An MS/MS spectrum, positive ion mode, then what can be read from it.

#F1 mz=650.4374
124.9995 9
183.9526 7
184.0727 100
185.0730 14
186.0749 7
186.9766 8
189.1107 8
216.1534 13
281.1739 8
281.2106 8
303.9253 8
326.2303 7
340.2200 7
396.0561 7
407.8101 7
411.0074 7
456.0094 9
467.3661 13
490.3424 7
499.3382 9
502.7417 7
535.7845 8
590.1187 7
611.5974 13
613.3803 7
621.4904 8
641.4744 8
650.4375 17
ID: Likely the lipid PC 25:1;O (C33H64NO9P, [M+H]+). tR 487 s.
Fragment ions: 124.9995 C2H6O4P+; 189.1107 C9H17O4+; 281.1739 C16H25O4+; 281.2106 C17H29O3+; 326.2303 C18H32NO4+; 650.4375 precursor

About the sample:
Organism or sample type: Homo sapiens
Instrument: maXis
Preparation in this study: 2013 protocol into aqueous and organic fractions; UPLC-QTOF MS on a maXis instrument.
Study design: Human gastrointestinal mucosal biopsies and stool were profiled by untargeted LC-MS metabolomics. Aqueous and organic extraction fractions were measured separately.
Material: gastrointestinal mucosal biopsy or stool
Method: organic extract, maXis
Project: Human dataset
Tags: Human, Gastrointestinal tract
